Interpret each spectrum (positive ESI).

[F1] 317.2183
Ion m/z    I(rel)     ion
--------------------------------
70.0655    91         C4H8N+
72.0812    57         C4H10N+
84.0447    14         C4H6NO+
84.0810    61         C5H10N+
86.0966    100        C5H12N+
126.0914   19         C7H12NO+
129.1024   66         C6H13N2O+
130.0499   18         C5H8NO3+
143.1181   32         C7H15N2O+
147.0767   26         C5H11N2O3+
147.1132   17         C6H15N2O2+
169.1338   25         C9H17N2O+
201.1238   16         C9H17N2O3+
317.2193   27         C14H29N4O4+ (precursor)
-> [M+H]+ of C14H28N4O4; a weak lead is isoleucylglycyllysine, CCC(C)C(N)C(=O)NCC(=O)NC(CCCCN)C(=O)O or something close to it. Likely class: Polypeptides. (p = 0.51). It comes off at 0.4 min.
Structure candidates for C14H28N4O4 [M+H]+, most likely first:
- leucylglycyllysine, CC(C)CC(N)C(=O)NCC(=O)NC(CCCCN)C(=O)O: 0.09
- isoleucylglycyllysine, CCC(C)C(N)C(=O)NCC(=O)NC(CCCCN)C(=O)O: 0.07
- glycylisoleucyllysine, CCC(C)C(NC(=O)CN)C(=O)NC(CCCCN)C(=O)O: 0.04
- something else: 0.80

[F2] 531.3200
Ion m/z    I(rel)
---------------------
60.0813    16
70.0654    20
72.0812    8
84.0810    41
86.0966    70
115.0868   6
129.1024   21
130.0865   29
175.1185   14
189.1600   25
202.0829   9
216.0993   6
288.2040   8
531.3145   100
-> Small ions: 130.0865 C6H12NO2+, 129.1024 C6H13N2O+, 115.0868 C5H11N2O+, 86.0966 C5H12N+, 84.0810 C5H10N+, 72.0812 C4H10N+, 70.0654 C4H8N+, 60.0813 C3H10N+. No confident formula. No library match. It comes off at 0.4 min.

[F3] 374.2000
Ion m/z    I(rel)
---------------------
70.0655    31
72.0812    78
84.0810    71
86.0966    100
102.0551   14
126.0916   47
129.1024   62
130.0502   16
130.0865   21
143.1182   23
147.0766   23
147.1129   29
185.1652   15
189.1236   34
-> Small ions: 147.1129 C6H15N2O2+, 147.0766 C5H11N2O3+, 143.1182 C7H15N2O+, 130.0865 C6H12NO2+, 130.0502 C5H8NO3+, 129.1024 C6H13N2O+, 126.0916 C7H12NO+, 102.0551 C4H8NO2+, 86.0966 C5H12N+, 84.0810 C5H10N+, 72.0812 C4H10N+, 70.0655 C4H8N+. No confident formula. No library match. It comes off at 0.4 min.

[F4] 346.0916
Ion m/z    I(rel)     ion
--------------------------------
70.0656    15         C4H8N+
72.0812    46         C4H10N+
81.0338    20         C5H5O+
84.0447    5          C4H6NO+
84.0810    9          C5H10N+
86.0966    11         C5H12N+
116.0707   5          C5H10NO2+
129.1024   14         C6H13N2O+
130.0501   5          C5H8NO3+
136.0620   100        C5H6N5+
147.0766   6          C5H11N2O3+
148.0606   6
171.1495   26
199.1446   10
-> [M+H]+ of C11H16N5O6P; a weak lead is COP(=O)(O)OCC1OC(n2cnc3c(N)ncnc32)CC1O or something close to it. (p = 0.51). It comes off at 0.4 min.
Structure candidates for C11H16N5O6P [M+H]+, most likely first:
- COP(=O)(O)OCC1OC(n2cnc3c(N)ncnc32)CC1O: 0.13
- COC1CC(n2cnc3c(N)ncnc32)OC1COP(=O)(O)O: 0.13
- something else: 0.74

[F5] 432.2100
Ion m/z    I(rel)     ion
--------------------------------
70.0655    29         C4H8N+
72.0812    100        C4H10N+
84.0445    20         C4H6NO+
84.0811    47         C5H10N+
86.0966    65         C5H12N+
102.0552   25         C4H8NO2+
129.1024   86         C6H13N2O+
133.0609   22         C4H9N2O3+
147.0768   22         C5H11N2O3+
147.1128   24         C6H15N2O2+
187.0716   44         C7H11N2O4+
201.0875   26         C8H13N2O4+
201.1239   29         C9H17N2O3+
244.0931   22         C9H14N3O5+
-> Likely formula C17H29N5O8 ([M+H]+, ion C17H30N5O8+). Likely class: Carboxylic acids and derivatives. This scan alone may not settle the call. (p = 0.90). It comes off at 0.4 min.
Structure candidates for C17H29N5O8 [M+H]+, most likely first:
- CC(NC(=O)C(CCC(N)=O)NC(=O)C(N)CC(=O)O)C(=O)NC(C(=O)O)C(C)C (in silico): 0.15
- something else: 0.85

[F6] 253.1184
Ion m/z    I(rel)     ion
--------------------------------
70.0656    4          C4H8N+
74.0602    3
84.0810    7          C5H10N+
86.0966    5          C5H12N+
110.0714   5
120.0810   100        C8H10N+
121.0843   3
136.0760   29         C8H10NO+
137.0461   20
156.0770   4
165.0551   9          C9H9O3+
172.9529   4
182.0815   13         C9H12NO3+
253.1175   4          C12H17N2O4+ (precursor)
-> [M+H]+ of C12H16N2O4; a weak lead is H-Phe-Ser-OH, NC(Cc1ccccc1)C(=O)NC(CO)C(=O)O or something close to it. Likely class: Carboxylic acids and derivatives. (p = 0.52). It comes off at 0.4 min.
Structure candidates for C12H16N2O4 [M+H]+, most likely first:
- H-Phe-Ser-OH, NC(Cc1ccccc1)C(=O)NC(CO)C(=O)O: 0.40
- CC(N)C(=O)NC(Cc1ccc(O)cc1)C(=O)O: 0.07
- something else: 0.53

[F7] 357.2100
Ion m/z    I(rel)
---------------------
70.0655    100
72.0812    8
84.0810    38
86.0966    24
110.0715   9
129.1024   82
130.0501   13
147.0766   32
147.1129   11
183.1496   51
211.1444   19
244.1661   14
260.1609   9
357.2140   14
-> Small ions: 147.1129 C6H15N2O2+, 147.0766 C5H11N2O3+, 130.0501 C5H8NO3+, 129.1024 C6H13N2O+, 110.0715 C5H8N3+, 86.0966 C5H12N+, 84.0810 C5H10N+, 72.0812 C4H10N+, 70.0655 C4H8N+. No confident formula. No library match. It comes off at 0.5 min.

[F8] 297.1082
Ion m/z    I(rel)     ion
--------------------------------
70.0655    33         C4H8N+
84.0446    20         C4H6NO+
84.0810    18         C5H10N+
85.0398    31         C3H5N2O+
88.0395    37         C3H6NO2+
110.0714   18
119.0494   12         C8H7O+
136.0760   100        C8H10NO+
165.0549   66         C9H9O3+
182.0815   74         C9H12NO3+
216.0661   31         C12H10NO3+
237.0876   17         C11H13N2O4+
251.1031   34         C12H15N2O4+
262.0713   17         C13H12NO5+
-> Likely Aspartyltyrosine, NC(CC(=O)O)C(=O)NC(Cc1ccc(O)cc1)C(=O)O or a close isomer (C13H16N2O6, [M+H]+). Likely class: Carboxylic acids and derivatives. (p = 0.77). It comes off at 0.5 min.
Structure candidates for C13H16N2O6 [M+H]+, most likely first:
- Aspartyltyrosine, NC(CC(=O)O)C(=O)NC(Cc1ccc(O)cc1)C(=O)O: 0.77
- NC(CC(=O)NC(Cc1ccc(O)cc1)C(=O)O)C(=O)O: 0.03
- something else: 0.20

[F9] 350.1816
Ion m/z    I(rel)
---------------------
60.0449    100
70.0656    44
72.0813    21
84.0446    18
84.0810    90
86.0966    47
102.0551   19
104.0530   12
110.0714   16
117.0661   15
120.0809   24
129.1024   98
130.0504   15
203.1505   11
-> Small ions: 130.0504 C5H8NO3+, 129.1024 C6H13N2O+, 120.0809 C8H10N+, 117.0661 C4H9N2O2+, 110.0714 C5H8N3+, 102.0551 C4H8NO2+, 86.0966 C5H12N+, 84.0810 C5H10N+, 84.0446 C4H6NO+, 72.0813 C4H10N+, 70.0656 C4H8N+, 60.0449 C2H6NO+. No confident formula. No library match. It comes off at 0.5 min.

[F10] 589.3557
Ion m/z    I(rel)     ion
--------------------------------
70.0655    11         C4H8N+
72.0811    27         C4H10N+
84.0810    43         C5H10N+
85.0650    8          C5H9O+
86.0966    10         C5H12N+
97.0286    14         C5H5O2+
112.0506   15         C4H6N3O+
129.1026   19         C6H13N2O+
130.0862   10         C6H12NO2+
152.0571   29         C5H6N5O+
159.1132   41         C7H15N2O2+
187.1079   23         C8H15N2O3+
490.2891   10
589.3584   100        C26H49N6O9+ (precursor)
-> Tentative composition C26H49N6O9+. Another ion of the same compound would help confirm this. (p = 0.57). It comes off at 0.5 min.

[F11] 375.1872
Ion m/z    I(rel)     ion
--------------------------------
70.0655    20         C4H8N+
72.0812    68         C4H10N+
84.0446    17         C4H6NO+
84.0810    34         C5H10N+
86.0966    100        C5H12N+
102.0551   12         C4H8NO2+
129.1024   50         C6H13N2O+
130.0501   18         C5H8NO3+
130.0864   13         C6H12NO2+
147.0766   23         C5H11N2O3+
147.1130   14         C6H15N2O2+
185.1653   13         C10H21N2O+
200.1397   11         C9H18N3O2+
201.1233   14         C9H17N2O3+
-> [M+H]+ of C15H26N4O7; a weak lead is Asp-Leu-Gln, CC(C)CC(NC(=O)C(N)CC(=O)O)C(=O)NC(CCC(N)=O)C(=O)O or something close to it. (p = 0.51). It comes off at 0.5 min.

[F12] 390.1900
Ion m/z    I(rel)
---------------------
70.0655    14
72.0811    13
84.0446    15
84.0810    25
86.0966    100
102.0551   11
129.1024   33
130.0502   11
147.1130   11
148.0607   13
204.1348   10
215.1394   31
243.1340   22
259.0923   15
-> Small ions: 148.0607 C5H10NO4+, 147.1130 C6H15N2O2+, 130.0502 C5H8NO3+, 129.1024 C6H13N2O+, 102.0551 C4H8NO2+, 86.0966 C5H12N+, 84.0810 C5H10N+, 84.0446 C4H6NO+, 72.0811 C4H10N+, 70.0655 C4H8N+. No confident formula. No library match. It comes off at 0.5 min.

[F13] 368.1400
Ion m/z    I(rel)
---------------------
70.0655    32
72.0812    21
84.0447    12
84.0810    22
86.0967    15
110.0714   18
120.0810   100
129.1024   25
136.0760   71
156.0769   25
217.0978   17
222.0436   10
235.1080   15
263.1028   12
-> Small ions: 156.0769 C6H10N3O2+, 136.0760 C8H10NO+, 129.1024 C6H13N2O+, 120.0810 C8H10N+, 110.0714 C5H8N3+, 86.0967 C5H12N+, 84.0810 C5H10N+, 84.0447 C4H6NO+, 72.0812 C4H10N+, 70.0655 C4H8N+. No confident formula. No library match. It comes off at 0.5 min.

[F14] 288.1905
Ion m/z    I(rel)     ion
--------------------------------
60.0562    5
70.0655    31         C4H8N+
72.0812    65         C4H10N+
84.0446    4          C4H6NO+
84.0810    10         C5H10N+
86.0966    100        C5H12N+
129.1023   8          C6H13N2O+
171.1496   18         C9H19N2O+
175.1076   10         C7H15N2O3+
175.1196   17
185.1653   46         C10H21N2O+
199.1449   7          C10H19N2O2+
213.1602   13         C11H21N2O2+
271.1760   4
-> [M+H]+ of C13H25N3O4; a weak lead is Ile-Val-Gly, CCC(C)C(N)C(=O)NC(C(=O)NCC(=O)O)C(C)C or something close to it. Likely class: Polypeptides. (p = 0.51). It comes off at 0.5 min.
Structure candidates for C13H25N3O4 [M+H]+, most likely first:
- Ile-Val-Gly, CCC(C)C(N)C(=O)NC(C(=O)NCC(=O)O)C(C)C: 0.43
- Val-Ile-Gly, CCC(C)C(NC(=O)C(N)C(C)C)C(=O)NCC(=O)O: 0.04
- something else: 0.53

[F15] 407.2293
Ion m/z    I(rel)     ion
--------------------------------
70.0655    100        C4H8N+
84.0811    29         C5H10N+
86.0967    29         C5H12N+
98.0603    32         C5H8NO+
110.0716   22         C5H8N3+
116.0707   22         C5H10NO2+
126.0552   45         C6H8NO2+
129.1024   34         C6H13N2O+
176.0714   22         C10H10NO2+
195.1132   24         C10H15N2O2+
213.1237   89         C10H17N2O3+
310.1765   45         C15H24N3O4+
362.1733   24
407.2318   50         C20H31N4O5+ (precursor)
-> Likely formula C20H30N4O5 ([M+H]+, ion C20H31N4O5+). (p = 0.90). It comes off at 0.5 min.
Structure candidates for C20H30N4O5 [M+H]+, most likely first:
- O=C(O)C1CCCN1C(=O)C1CCCN1C(=O)C1CCCN1C(=O)C1CCCN1 (in silico): 0.22
- something else: 0.78

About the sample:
Species: Mus musculus
Mass spectrometer: Q Exactive
Extract: methanol-water (1:1)
Method: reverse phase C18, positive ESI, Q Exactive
Material: duodenum
Study: ABX 3D Mouse Plates 1-16
Keywords: 3DMouse
